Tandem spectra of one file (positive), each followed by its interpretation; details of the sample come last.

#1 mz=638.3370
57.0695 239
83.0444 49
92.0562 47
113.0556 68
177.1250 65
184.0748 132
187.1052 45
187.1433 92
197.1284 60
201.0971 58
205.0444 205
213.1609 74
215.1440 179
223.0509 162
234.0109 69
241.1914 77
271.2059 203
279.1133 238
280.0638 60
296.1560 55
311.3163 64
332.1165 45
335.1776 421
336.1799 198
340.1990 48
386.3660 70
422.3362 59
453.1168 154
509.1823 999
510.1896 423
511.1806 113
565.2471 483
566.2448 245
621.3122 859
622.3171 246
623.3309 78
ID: Best ion formula, uncertain: C33H54NO7P2+. Elutes at 17.8 min.
Peak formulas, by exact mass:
- 57.0695: C4H9+
- 184.0748: C12H10NO+
- 223.0509: C11H12O3P+
- 271.2059: C19H27O+
- 279.1133: C15H20O3P+
- 332.1165: C14H24NO4P2+
- 335.1776: C19H28O3P+
- 565.2471: C29H43O7P2+ loss of C4H11N
- 566.2448: C28H42NO7P2+ loss of C5H12
- 621.3122: C33H51O7P2+ loss of NH3

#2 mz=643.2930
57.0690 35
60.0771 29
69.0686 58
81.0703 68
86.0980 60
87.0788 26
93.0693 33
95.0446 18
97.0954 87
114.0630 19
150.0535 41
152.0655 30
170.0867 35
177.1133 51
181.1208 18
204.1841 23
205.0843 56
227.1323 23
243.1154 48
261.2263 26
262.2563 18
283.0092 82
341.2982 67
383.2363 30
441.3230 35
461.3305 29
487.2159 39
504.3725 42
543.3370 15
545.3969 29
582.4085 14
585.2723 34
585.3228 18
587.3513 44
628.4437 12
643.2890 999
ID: By mass alone: 93.0693 C7H9+, 81.0703 C6H9+. No confident formula. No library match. Elutes at 17.9 min.

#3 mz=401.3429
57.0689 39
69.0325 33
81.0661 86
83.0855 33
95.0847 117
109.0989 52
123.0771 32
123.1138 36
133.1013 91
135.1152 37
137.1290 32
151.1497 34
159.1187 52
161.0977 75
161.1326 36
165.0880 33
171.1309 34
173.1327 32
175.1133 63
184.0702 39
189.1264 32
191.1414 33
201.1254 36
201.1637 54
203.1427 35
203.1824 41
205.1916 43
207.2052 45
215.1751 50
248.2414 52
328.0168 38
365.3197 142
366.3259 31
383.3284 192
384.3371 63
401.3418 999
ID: Composition C27H45O2+; not identified further. Elutes at 20.7 min.

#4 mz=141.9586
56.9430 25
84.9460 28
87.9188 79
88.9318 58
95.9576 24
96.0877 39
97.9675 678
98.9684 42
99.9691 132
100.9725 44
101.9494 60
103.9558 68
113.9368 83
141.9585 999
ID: Likely inorganic or metal-containing ion. Elutes at 22.9 min.

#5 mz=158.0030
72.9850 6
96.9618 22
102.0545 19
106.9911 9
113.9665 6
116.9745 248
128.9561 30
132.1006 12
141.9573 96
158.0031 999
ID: Likely inorganic or metal-containing ion. Elutes at 28.3 min.

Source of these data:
Organism listed for the study: Homo sapiens
MS platform: 6545 Q-TOF LC/MS
Study: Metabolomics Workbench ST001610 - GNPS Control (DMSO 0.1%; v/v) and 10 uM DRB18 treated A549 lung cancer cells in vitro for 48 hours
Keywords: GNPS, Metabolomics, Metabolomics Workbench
